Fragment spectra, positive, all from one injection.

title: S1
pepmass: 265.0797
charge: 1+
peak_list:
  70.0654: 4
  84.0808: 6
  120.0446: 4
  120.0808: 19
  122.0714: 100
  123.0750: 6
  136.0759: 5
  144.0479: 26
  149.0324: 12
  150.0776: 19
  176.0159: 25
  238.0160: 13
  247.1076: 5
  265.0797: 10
The ion is C10H14N2NaO5+. Elutes at 32 s.

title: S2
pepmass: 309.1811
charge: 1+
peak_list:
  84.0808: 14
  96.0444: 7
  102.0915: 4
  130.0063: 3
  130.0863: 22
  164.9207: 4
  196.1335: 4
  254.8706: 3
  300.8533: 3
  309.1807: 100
C16H25N2O4+; most likely C16H24N2O4 as [M+H]+. No structure assigned. Elutes at 112 s.
Fragment ions: 84.0808 C5H10N+; 96.0444 C5H6NO+; 102.0915 C5H12NO+; 130.0863 C6H12NO2+; 196.1335 C11H18NO2+; 309.1807 C16H25N2O4+ (precursor)
Possible structures for C16H24N2O4 [M+H]+ (probability): CCCC(NCC(=O)NCCOc1cccc(C)c1)C(=O)O, p=0.11; other, p=0.89

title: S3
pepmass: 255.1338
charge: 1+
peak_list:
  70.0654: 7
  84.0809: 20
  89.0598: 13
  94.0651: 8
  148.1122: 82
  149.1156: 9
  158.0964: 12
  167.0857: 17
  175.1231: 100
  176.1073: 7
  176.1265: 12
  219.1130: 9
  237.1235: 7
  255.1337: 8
[M+H]+ of C12H18N2O4; best candidate, uncertain: pyrraline, NC(CCCCn1c(C=O)ccc1CO)C(=O)O. Likely class: Carboxylic acids and derivatives. Elutes at 46 s.
Fragment ions: 70.0654 C4H8N+; 84.0809 C5H10N+; 89.0598 C4H9O2+; 94.0651 C6H8N+; 148.1122 C10H14N+; 158.0964 C11H12N+; 175.1231 C11H15N2+; 176.1073 C11H14NO+; 219.1130 C12H15N2O2+; 237.1235 C12H17N2O3+; 255.1337 C12H19N2O4+ (precursor)
Possible structures for C12H18N2O4 [M+H]+ (probability): pyrraline, NC(CCCCn1c(C=O)ccc1CO)C(=O)O, p=0.68; NC(CCCCc1cc(CO)[nH]c1C=O)C(=O)O, p=0.04; other, p=0.28

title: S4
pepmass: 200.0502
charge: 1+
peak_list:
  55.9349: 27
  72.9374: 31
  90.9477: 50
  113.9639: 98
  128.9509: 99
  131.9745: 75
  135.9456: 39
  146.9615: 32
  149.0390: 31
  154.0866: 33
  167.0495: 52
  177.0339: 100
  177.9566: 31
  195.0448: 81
No confident formula. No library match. Elutes at 72 s.

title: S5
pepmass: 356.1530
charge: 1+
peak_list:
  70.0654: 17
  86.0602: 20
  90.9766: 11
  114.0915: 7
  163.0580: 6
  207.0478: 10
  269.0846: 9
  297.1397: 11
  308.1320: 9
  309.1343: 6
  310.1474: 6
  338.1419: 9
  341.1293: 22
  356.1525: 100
C17H26NO5S+; most likely C17H25NO5S as [M+H]+. No structure assigned. Elutes at 93 s.
Fragment ions: 70.0654 C4H8N+; 86.0602 C4H8NO+; 114.0915 C6H12NO+; 163.0580 C10H11S+; 207.0478 C11H11O2S+; 269.0846 C13H17O4S+; 297.1397 C15H23NO3S+•; 308.1320 C16H22NO3S+; 310.1474 C16H24NO3S+; 338.1419 C17H24NO4S+; 341.1293 C16H23NO5S+•; 356.1525 C17H26NO5S+ (precursor)

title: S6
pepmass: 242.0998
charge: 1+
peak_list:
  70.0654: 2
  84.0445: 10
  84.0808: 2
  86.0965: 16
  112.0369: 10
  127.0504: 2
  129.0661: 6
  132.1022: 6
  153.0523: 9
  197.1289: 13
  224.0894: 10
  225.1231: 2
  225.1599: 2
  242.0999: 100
[M+Na]+ of C9H17NO5; best candidate, uncertain: pantothenic acid, CC(C)(CO)C(O)C(=O)NCCC(=O)O. Elutes at 36 s.
Fragment ions: 70.0654 C4H8N+; 84.0445 C4H6NO+; 84.0808 C5H10N+; 86.0965 C5H12N+; 112.0369 C3H7NNaO2+; 132.1022 C6H14NO2+; 153.0523 C6H10NaO3+; 224.0894 C9H15NNaO4+; 242.0999 C9H17NNaO5+ (precursor)
Possible structures for C9H17NO5 [M+Na]+ (probability): pantothenic acid, CC(C)(CO)C(O)C(=O)NCCC(=O)O, p=0.60; other, p=0.40

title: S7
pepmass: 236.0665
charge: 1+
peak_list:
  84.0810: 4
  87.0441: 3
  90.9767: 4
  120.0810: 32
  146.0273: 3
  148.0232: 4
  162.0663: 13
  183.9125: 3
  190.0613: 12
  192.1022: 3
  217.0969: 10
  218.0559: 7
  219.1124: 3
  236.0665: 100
C10H10N3O4+; most likely C10H9N3O4 as [M+H]+. No structure assigned. Elutes at 38 s.
Fragment ions: 87.0441 C4H7O2+; 120.0810 C8H10N+; 162.0663 C8H8N3O+; 190.0613 C9H8N3O2+; 218.0559 C10H8N3O3+; 236.0665 C10H10N3O4+ (precursor)

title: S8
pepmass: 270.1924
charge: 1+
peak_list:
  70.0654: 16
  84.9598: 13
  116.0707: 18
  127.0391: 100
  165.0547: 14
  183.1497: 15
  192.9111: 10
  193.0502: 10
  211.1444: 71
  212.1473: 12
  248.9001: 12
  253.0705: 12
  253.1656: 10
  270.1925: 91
Ion formula probably C12H24N5O2+. This scan alone may not settle the call. Elutes at 43 s.

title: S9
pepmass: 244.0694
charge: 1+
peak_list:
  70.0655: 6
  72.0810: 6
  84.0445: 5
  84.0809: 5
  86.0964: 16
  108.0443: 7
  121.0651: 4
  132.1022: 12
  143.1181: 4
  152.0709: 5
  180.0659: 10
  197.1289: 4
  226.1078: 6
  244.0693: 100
The ion is C10H11N3NaO3+. This ion alone may not settle the call. Elutes at 43 s.

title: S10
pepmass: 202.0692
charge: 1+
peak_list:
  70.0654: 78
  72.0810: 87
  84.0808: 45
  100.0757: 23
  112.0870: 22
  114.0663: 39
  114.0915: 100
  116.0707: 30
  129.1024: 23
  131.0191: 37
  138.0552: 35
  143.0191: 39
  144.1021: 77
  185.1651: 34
C6H13NNaO5+; most likely C6H13NO5 as [M+Na]+. No structure assigned. This scan alone may not settle the call. Elutes at 15 s.
Fragment ions: 70.0654 C4H8N+; 72.0810 C4H10N+; 84.0808 C5H10N+; 100.0757 C5H10NO+; 116.0707 C5H10NO2+
Possible structures for C6H13NO5 [M+Na]+ (probability): Glucosamine, NC1C(O)OC(CO)C(O)C1O, p=0.07; 2-amino-6-(hydroxymethyl)oxane-3,4,5-triol, NC1OC(CO)C(O)C(O)C1O, p=0.07; other, p=0.86

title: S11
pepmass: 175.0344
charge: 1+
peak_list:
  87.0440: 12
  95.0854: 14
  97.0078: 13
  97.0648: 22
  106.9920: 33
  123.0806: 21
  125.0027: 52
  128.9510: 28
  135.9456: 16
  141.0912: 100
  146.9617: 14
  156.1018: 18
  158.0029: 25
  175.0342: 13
No confident formula. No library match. Elutes at 84 s.

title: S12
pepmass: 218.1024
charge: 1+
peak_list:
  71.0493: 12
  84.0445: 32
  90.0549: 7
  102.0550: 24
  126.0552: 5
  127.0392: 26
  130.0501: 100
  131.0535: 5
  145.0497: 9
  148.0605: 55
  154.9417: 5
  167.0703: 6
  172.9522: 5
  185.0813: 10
[M+H]+ of C9H15NO5; best candidate, uncertain: 2-(butanoylamino)pentanedioic acid, CCCC(=O)NC(CCC(=O)O)C(=O)O. Likely class: Carboxylic acids and derivatives. Elutes at 45 s.
Fragment ions: 71.0493 C4H7O+; 84.0445 C4H6NO+; 90.0549 C3H8NO2+; 102.0550 C4H8NO2+; 126.0552 C6H8NO2+; 127.0392 C6H7O3+; 130.0501 C5H8NO3+; 145.0497 C6H9O4+; 148.0605 C5H10NO4+
Possible structures for C9H15NO5 [M+H]+ (probability): 2-(butanoylamino)pentanedioic acid, CCCC(=O)NC(CCC(=O)O)C(=O)O, p=0.65; other, p=0.35

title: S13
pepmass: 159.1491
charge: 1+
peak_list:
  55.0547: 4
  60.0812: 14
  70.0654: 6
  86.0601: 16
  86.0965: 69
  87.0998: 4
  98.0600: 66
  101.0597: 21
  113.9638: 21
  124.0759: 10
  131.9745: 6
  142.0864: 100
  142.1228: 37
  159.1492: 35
C8H19N2O+; most likely C8H18N2O as [M+H]+. No structure assigned. Much of the strong signal is not assigned to this ion. Elutes at 22 s.

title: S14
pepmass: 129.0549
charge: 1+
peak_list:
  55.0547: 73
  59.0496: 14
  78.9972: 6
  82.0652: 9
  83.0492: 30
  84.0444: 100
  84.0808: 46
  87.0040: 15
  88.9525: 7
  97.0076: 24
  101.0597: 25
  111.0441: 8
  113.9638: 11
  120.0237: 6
Mass differences fit CO to 101.0597, CH2O2 to 83.0492, C2H2O3 to 55.0547. Low-mass fragments fit 111.0441 C6H7O2+, 101.0597 C5H9O2+, 84.0444 C4H6NO+, 83.0492 C5H7O+, 59.0496 C3H7O+, 55.0547 C4H7+. Often a marker: 84.0444 (glutamate or glutamine fragment); isomers are possible. No confident formula. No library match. Elutes at 51 s.

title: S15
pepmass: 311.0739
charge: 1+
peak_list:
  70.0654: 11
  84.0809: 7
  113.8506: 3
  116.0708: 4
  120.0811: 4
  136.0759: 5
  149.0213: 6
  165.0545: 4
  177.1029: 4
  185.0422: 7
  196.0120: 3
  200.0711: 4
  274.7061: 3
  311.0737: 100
Mass differences fit C6H10O5 to 149.0213. Low-mass fragments fit 136.0759 C8H10NO+, 120.0811 C8H10N+, 116.0708 C5H10NO2+, 84.0809 C5H10N+, 70.0654 C4H8N+. Often a marker: 136.0759 (tyrosine immonium), 120.0811 (phenylalanine immonium), 84.0809 (lysine or pipecolate immonium); isomers are possible. No confident formula. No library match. Elutes at 37 s.
